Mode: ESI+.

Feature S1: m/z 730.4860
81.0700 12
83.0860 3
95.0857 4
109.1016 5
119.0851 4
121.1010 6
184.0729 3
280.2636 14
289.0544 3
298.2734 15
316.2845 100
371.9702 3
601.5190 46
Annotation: Low-mass fragments fit 81.0700 C6H9+. Candidate ion formulas, none certain: C40H69NNaO9+ (score 0.19, explains 96%). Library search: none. It comes off at 291 s.

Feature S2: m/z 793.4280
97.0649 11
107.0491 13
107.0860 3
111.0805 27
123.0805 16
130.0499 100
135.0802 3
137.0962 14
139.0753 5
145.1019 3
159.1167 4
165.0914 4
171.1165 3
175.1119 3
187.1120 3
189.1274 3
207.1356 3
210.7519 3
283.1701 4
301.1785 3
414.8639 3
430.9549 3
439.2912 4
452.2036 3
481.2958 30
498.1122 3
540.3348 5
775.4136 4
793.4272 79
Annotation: Low-mass fragments fit 137.0962 C9H13O+, 130.0499 C5H8NO3+, 123.0805 C8H11O+, 111.0805 C7H11O+, 107.0491 C7H7O+, 97.0649 C6H9O+. Formula: undetermined. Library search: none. It comes off at 207 s.

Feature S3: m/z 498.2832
81.0701 6 C6H9+
83.0857 2
84.9152 1
85.1013 6 C6H13+
88.0394 42 C3H6NO2+
95.0855 9 C7H11+
97.1010 1
98.9842 10 H4O4P+
106.0499 20 C3H8NO3+
109.1012 5 C8H13+
117.9568 1
123.1166 2
155.0104 27 C3H8O5P+
168.9173 1
173.0208 5 C3H10O6P+
239.2356 4
280.2637 1
313.2734 100 C19H37O3+
326.2680 9 C19H36NO3+
393.2397 11 C19H38O6P+
447.3412 1
Annotation: Tentatively the lipid LPS 16:0 (C22H44NO9P, [M+H]+). Confidence 0.55. It comes off at 302 s.

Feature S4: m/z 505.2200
76.9677 3
85.0762 7 C4H9N2+
107.0492 51 C7H7O+
110.0713 89 C5H8N3+
138.0661 41 C6H8N3O+
139.0500 16 C6H7N2O2+
156.0771 6 C6H10N3O2+
157.0605 14 C6H9N2O3+
207.0884 37 C9H11N4O2+
225.0983 46 C9H13N4O3+
275.1253 46 C12H15N6O2+
293.1353 100 C12H17N6O3+
399.1762 17 C19H23N6O4+
Annotation: Ion C26H29N6O5+, likely [M+H]+ of C26H28N6O5; structure open. Confidence 0.76. It comes off at 199 s.

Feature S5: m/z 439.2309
84.9878 3
120.9954 3
138.8460 4
205.0837 4 C10H14NaO3+
281.1348 8
321.1674 7 C16H26NaO5+
332.9844 4
335.1854 5 C19H27O5+
351.1793 6
377.2293 35 C20H34NaO5+
393.1873 5 C19H30NaO7+
421.2188 17 C21H34NaO7+
439.2306 100 C21H36NaO8+ (precursor)
Annotation: Ion formula probably C21H36NaO8+. Confidence 0.82. It comes off at 207 s.

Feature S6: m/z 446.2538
83.0491 1
87.0443 1
91.0543 3
92.0575 1
107.0855 10 C8H11+
108.0889 6
111.0442 1
119.0856 100 C9H11+
120.0889 62
121.0923 15
129.0547 3
133.0646 1
135.0804 30 C9H11O+
136.0839 21
137.0867 5
147.0648 1
282.1411 2
283.1439 1
417.2173 6
Annotation: Ion C25H36NO6+, likely [M+NH4]+ of C25H32O6; structure open. A better scan would help confirm this. Confidence 0.84. It comes off at 289 s.
Ranked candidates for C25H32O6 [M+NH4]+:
  Cc1ccc(C2OC(C(O)CO)C3OC(c4ccc(C)c(C)c4)OC(C)C3O2)cc1C, p=12%
  Cc1ccc(C2OC3COC(c4ccc(C(C)C)cc4)OC3C(C(O)CO)O2)cc1C, p=8%
  Cc1ccc(C2OCC3OC(c4ccc(C(C)C)cc4)OC(C(O)CO)C3O2)cc1C, p=5%
  not listed, p=75%

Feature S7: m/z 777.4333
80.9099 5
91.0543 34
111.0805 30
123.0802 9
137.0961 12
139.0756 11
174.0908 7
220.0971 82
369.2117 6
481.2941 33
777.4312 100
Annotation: Low-mass fragments fit 137.0961 C9H13O+, 111.0805 C7H11O+, 91.0543 C7H7+. Commonly read as 91.0543 (benzyl or tropylium), though other structures fit. Formula: undetermined. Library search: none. It comes off at 232 s.

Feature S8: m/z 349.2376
79.0544 31 C6H7+
81.0701 22 C6H9+
83.0858 7 C6H11+
91.0543 23 C7H7+
93.0700 26 C7H9+
95.0856 17 C7H11+
97.1012 9 C7H13+
105.0699 43 C8H9+
107.0855 65 C8H11+
109.1011 10 C8H13+
117.0698 13 C9H9+
119.0855 37 C9H11+
121.1011 12
125.0965 10 C8H13O+
129.0700 7 C10H9+
131.0855 27 C10H11+
133.1012 34
143.0855 16 C11H11+
145.1012 100 C11H13+
147.1168 36 C11H15+
149.0959 11 C10H13O+
157.1015 13 C12H13+
159.1169 53 C12H15+
161.1323 14 C12H17+
171.1165 21 C13H15+
173.1324 14 C13H17+
183.1169 15 C14H15+
185.1322 27 C14H17+
197.1323 12
203.1435 8 C14H19O+
219.1749 17 C15H23O+
239.1794 26 C18H23+
257.1900 72 C18H25O+
275.2004 49 C18H27O2+
331.2255 9
349.2381 62 C21H33O4+ (precursor)
Annotation: Tentatively the lipid MG 18:4;O (C21H34O5, [M+H-H2O]+). Confidence 0.56. It comes off at 220 s.

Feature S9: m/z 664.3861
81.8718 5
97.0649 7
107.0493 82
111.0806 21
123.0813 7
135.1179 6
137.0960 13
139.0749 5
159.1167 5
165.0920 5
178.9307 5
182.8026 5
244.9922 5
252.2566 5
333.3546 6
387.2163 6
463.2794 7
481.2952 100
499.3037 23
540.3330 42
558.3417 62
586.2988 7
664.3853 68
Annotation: Low-mass fragments fit 159.1167 C12H15+, 137.0960 C9H13O+, 111.0806 C7H11O+, 107.0493 C7H7O+, 97.0649 C6H9O+. Formula: undetermined. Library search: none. It comes off at 216 s.

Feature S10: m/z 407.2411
113.0000 5
168.1118 3
169.0262 16
213.8066 2
321.1671 100 C16H26NaO5+
361.1983 33 C19H30NaO5+
389.2292 3
407.2407 100 C21H36NaO6+ (precursor)
Annotation: Ion formula probably C21H36NaO6+. Confidence 0.77. It comes off at 295 s.

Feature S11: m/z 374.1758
107.0491 100 C7H7O+
144.0807 9 C10H10N+
162.0914 24 C10H12NO+
250.1223 5 C17H16NO+
268.1331 25 C17H18NO2+
Annotation: Ion formula probably C24H24NO3+. Confidence 0.64. It comes off at 282 s.

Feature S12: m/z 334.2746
91.0543 42 C7H7+
242.2116 24 C14H28NO2+
334.2741 100 C21H36NO2+ (precursor)
Annotation: Ion C21H36NO2+, likely [M]+ of C21H36NO2; structure open. Confidence 0.94. It comes off at 234 s.
Ranked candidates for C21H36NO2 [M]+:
  C[N+](C)(CCCCCCCCCCCC(=O)O)Cc1ccccc1 (in silico), p=23%
  not listed, p=77%

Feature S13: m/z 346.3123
75.4530 1
83.5210 1
91.0542 34 C7H7+
254.2483 27 C16H32NO+
258.3495 2
346.3106 100 C23H40NO+ (precursor)
Annotation: Ion C23H40NO+, likely [M]+ of C23H40NO; structure open. Likely class: Benzene and substituted derivatives. Confidence 0.89. It comes off at 291 s.
Ranked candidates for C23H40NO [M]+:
  CC(=O)CCCCCCCCCCCC[N+](C)(C)Cc1ccccc1, p=6%
  CCCCCCCCCCCC(=O)CC[N+](C)(C)Cc1ccccc1 (in silico), p=4%
  CCCCCCCCC(=O)CCCCC[N+](C)(C)Cc1ccccc1 (in silico), p=3%
  not listed, p=87%

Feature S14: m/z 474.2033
88.0395 5 C3H6NO2+
107.0492 34 C7H7O+
110.0715 5 C5H8N3+
156.0770 100 C6H10N3O2+
262.1189 25 C13H16N3O3+
Annotation: Ion C27H28N3O5+, likely [M+H]+ of C27H27N3O5; structure open. Confidence 0.90. It comes off at 245 s.

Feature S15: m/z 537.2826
81.0336 4 C5H5O+
81.0701 8 C6H9+
83.0858 3
85.1011 4
95.0855 12 C7H11+
97.1013 3
98.9843 24 H4O4P+
109.0285 22 C6H5O2+
123.1166 4
134.9334 2
145.9982 2
150.1567 2
155.0104 100 C3H8O5P+
239.2372 9 C16H31O+
393.2398 4 C19H38O6P+
Annotation: Tentatively the lipid LPI 16:0 (C25H49O12P, [M+H-2H2O]+). This ion alone may not settle the call. Confidence 0.52. It comes off at 300 s.

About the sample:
Sample origin: Cucumis melo and Bacillus subtilis
Mass spectrometer: Q Exactive
Preparation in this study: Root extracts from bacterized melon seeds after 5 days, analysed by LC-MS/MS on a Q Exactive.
Material: seed root
Time: 5 days
Setting: root position: extremo
Dataset: Bacterized roots 3
MassIVE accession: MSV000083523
